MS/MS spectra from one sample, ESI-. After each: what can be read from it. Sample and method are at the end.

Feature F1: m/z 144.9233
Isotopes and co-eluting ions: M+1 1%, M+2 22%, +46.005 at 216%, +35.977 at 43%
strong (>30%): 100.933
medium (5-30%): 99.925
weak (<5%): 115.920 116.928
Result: Likely inorganic or metal-containing ion. (p = 0.80). RT 8.1 min. Collision energy 35.

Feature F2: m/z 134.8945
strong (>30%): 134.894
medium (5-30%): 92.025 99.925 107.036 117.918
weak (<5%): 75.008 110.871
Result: Likely inorganic or metal-containing ion. (p = 0.80) The spectrum may be mixed. RT 8.1 min. Collision energy 35.

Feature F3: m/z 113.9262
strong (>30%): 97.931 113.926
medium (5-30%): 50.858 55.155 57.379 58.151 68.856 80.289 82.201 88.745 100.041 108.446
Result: Likely inorganic or metal-containing ion. A better scan would help confirm this. (p = 0.78). RT 8.1 min. Collision energy 35.

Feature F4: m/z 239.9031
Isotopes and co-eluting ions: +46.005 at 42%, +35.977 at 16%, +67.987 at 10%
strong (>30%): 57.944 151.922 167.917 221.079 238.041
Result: Likely inorganic or metal-containing ion. (p = 0.65). RT 8.1 min. Collision energy 35.

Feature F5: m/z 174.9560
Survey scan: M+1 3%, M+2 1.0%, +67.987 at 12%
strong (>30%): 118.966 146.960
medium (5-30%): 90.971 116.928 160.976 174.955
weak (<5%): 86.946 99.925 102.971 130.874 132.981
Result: Probably not a sample metabolite as such: calcium adduct ion, CaC3H3O6-. (p = 0.89). RT 8.2 min. Collision energy 35.

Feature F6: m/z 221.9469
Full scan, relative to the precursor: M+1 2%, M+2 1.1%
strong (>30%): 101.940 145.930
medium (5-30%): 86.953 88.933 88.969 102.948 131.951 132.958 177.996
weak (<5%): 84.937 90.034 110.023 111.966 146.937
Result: Likely inorganic or metal-containing ion. (p = 0.80). RT 8.2 min. Collision energy 35.

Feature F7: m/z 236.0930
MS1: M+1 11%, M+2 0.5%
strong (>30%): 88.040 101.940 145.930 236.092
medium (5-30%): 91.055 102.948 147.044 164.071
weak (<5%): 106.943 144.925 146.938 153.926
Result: Ion C12H14NO4-, likely [M-H]- of C12H15NO4; structure open. Class: Carboxylic acids and derivatives. A better scan would help confirm this. (p = 0.89). RT 8.2 min. Collision energy 35.
Possible structures for C12H15NO4 [M-H]- (probability): 0.09 1-carboxyethylphenylalanine, CC(NC(Cc1ccccc1)C(=O)O)C(=O)O; 0.08 2-[(2-methoxyacetyl)amino]-3-phenylpropanoic acid, COCC(=O)NC(Cc1ccccc1)C(=O)O; 0.07 N-lactoyl-phenylalanine, CC(O)C(=O)NC(Cc1ccccc1)C(=O)O; 0.76 not listed

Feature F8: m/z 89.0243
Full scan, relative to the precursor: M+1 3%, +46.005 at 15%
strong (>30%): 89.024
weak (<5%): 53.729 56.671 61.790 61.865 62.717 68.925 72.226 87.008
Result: The ion is C3H5O3-. A better scan would help confirm this. RT 8.2 min. Collision energy 35.

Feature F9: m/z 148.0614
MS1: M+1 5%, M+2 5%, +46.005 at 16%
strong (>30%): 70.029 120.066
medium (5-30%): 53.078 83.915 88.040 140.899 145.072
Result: Precursor loses CO to 120.066, C2H4O2 to 88.040. Best ion formula, uncertain: C5H10NO4-. A better scan would help confirm this. (p = 0.89). RT 8.2 min. Collision energy 35.

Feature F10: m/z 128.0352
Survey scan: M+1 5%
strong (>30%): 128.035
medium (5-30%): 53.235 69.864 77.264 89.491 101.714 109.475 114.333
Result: Best ion formula, uncertain: C5H6NO3-. A better scan would help confirm this. RT 8.2 min. Collision energy 35.

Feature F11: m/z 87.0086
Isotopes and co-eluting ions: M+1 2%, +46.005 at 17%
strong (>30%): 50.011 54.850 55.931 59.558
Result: The ion is C3H3O3-. May be an in-source fragment. Much of the strong signal is not assigned to this ion. RT 8.2 min. Collision energy 35.

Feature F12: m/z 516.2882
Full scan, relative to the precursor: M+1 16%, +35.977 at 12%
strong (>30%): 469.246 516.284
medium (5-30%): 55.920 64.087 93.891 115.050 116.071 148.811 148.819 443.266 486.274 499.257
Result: Precursor loses CH2O to 486.274. The ion is C22H39N6O8-. The selected precursor is its M+1 isotope peak. RT 8.2 min. Collision energy 35.

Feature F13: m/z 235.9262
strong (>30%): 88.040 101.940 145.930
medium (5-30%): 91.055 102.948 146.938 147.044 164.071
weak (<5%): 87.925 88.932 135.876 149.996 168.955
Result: Likely inorganic or metal-containing ion. (p = 0.80) The spectrum may be mixed. RT 8.2 min. Collision energy 35.

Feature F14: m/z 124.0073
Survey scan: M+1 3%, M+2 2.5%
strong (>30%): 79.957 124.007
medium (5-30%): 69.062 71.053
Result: Best ion formula, uncertain: C2H6NO3S-. (p = 0.52). RT 8.2 min. Collision energy 35.
Possible structures for C2H7NO3S [M-H]- (probability): 0.41 Taurine, NCCS(=O)(=O)O; 0.59 not listed

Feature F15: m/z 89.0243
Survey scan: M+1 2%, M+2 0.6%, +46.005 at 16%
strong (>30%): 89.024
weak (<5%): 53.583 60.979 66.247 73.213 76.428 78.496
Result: The ion is C3H5O3-. A better scan would help confirm this. RT 8.3 min. Collision energy 35.

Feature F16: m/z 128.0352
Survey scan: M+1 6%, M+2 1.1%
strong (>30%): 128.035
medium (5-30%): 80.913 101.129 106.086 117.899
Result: Best ion formula, uncertain: C5H6NO3-. RT 8.3 min. Collision energy 35.

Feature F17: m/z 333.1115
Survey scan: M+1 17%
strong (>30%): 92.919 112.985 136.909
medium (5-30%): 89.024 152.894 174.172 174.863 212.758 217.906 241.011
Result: The ion is C15H22ClO6-. Another ion of the same compound would help confirm this. Much of the strong signal is not assigned to this ion. RT 8.3 min. Collision energy 35.

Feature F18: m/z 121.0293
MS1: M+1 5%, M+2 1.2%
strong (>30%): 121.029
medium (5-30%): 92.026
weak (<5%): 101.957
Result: [M-H]- of C7H6O2; best candidate, uncertain: 4-hydroxybenzaldehyde, O=Cc1ccc(O)cc1. Class: Organooxygen compounds. A better scan would help confirm this. (p = 0.59). RT 8.3 min. Collision energy 35.
Possible structures for C7H6O2 [M-H]- (probability): 0.59 4-hydroxybenzaldehyde, O=Cc1ccc(O)cc1; 0.14 3-Hydroxybenzaldehyde, O=Cc1cccc(O)c1; 0.03 5-(hydroxymethylidene)cyclopenta-1,3-diene-1-carbaldehyde, O=CC1=CC=CC1=CO; 0.24 not listed

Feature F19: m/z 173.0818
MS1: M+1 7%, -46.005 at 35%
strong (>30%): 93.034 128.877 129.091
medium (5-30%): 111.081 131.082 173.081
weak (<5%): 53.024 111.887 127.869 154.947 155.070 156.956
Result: Precursor loses CO2 to 129.091. Assigned ions: 129.091 C7H13O2-, 111.081 C7H11O-, 93.034 C6H5O-. Best ion formula, uncertain: C8H13O4-. RT 8.3 min. Collision energy 35.

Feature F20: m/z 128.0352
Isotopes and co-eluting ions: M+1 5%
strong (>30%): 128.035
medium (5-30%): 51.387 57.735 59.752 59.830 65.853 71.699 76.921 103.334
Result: Best ion formula, uncertain: C5H6NO3-. A better scan would help confirm this. RT 8.4 min. Collision energy 35.

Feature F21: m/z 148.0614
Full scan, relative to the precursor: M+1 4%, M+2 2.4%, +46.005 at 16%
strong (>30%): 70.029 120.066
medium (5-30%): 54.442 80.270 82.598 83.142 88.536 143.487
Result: Precursor loses CO to 120.066. Main product ions: 120.066 C4H10NO3-, 70.029 C3H4NO-. Best ion formula, uncertain: C5H10NO4-. (p = 0.64). RT 8.4 min. Collision energy 35.
Possible structures for C5H11NO4 [M-H]- (probability): 0.19 N-[1,3-dihydroxy-2-(hydroxymethyl)propan-2-yl]formamide, O=CNC(CO)(CO)CO; 0.04 N-(2,3,4-trihydroxybutyl)formamide, O=CNCC(O)C(O)CO; 0.77 not listed

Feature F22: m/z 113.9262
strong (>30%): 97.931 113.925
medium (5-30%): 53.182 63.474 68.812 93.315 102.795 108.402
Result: Likely inorganic or metal-containing ion. A better scan would help confirm this. (p = 0.78). RT 8.4 min. Collision energy 35.

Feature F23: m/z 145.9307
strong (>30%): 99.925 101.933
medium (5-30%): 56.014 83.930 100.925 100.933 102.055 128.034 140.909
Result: Likely inorganic or metal-containing ion. (p = 0.80) The spectrum may be mixed. RT 8.4 min. Collision energy 35.

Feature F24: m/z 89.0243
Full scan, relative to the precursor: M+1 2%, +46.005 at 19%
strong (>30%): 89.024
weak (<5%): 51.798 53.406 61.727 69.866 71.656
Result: The ion is C3H5O3-. A better scan would help confirm this. RT 8.4 min. Collision energy 35.

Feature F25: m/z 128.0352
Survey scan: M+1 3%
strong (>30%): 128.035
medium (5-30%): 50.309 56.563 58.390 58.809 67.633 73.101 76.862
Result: Best ion formula, uncertain: C5H6NO3-. A better scan would help confirm this. RT 8.5 min. Collision energy 35.

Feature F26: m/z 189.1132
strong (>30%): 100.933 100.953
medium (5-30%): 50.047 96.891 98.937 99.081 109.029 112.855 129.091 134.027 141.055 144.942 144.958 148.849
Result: Best ion formula, uncertain: C9H17O4-. A better scan would help confirm this. Much of the strong signal is not assigned to this ion. The spectrum may be mixed. RT 8.5 min. Collision energy 35.

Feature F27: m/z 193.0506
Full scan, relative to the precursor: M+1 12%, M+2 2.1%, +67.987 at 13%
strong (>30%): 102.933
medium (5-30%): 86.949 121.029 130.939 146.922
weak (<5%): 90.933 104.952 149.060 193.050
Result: Best ion formula, uncertain: C10H9O4-. Much of the strong signal is not assigned to this ion. RT 8.5 min. Collision energy 35.

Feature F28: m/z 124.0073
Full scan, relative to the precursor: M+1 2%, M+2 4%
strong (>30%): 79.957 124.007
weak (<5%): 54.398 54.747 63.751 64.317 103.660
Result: [M-H]- of C2H7NO3S; best candidate, uncertain: Taurine, NCCS(=O)(=O)O. A better scan would help confirm this. (p = 0.55). RT 8.5 min. Collision energy 35.
Possible structures for C2H7NO3S [M-H]- (probability): 0.55 Taurine, NCCS(=O)(=O)O; 0.04 dimethylsulfamic acid, CN(C)S(=O)(=O)O; 0.03 ethylsulfamic acid, CCNS(=O)(=O)O; 0.38 not listed

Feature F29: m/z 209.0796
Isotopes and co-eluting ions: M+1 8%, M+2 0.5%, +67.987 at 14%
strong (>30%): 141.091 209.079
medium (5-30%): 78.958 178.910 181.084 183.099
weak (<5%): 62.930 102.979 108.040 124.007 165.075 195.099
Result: Precursor loses CO to 181.084. Ion C9H14NaO4-, likely [M+Na-2H]- of C9H16O4; structure open. Another ion of the same compound would help confirm this. (p = 0.89). RT 8.5 min. Collision energy 35.

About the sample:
Sample origin: Homo sapiens
Mass spectrometer: Thermo Fusion Tribrid Orbitrap
Study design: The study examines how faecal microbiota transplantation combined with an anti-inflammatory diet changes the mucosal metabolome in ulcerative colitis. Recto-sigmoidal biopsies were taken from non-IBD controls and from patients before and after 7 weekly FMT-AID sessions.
This injection: treatment: before FMT-AID; material: colon biopsy; clinical group: ulcerative colitis; sample source: Biopsy; factor: Pre-FMT
Project: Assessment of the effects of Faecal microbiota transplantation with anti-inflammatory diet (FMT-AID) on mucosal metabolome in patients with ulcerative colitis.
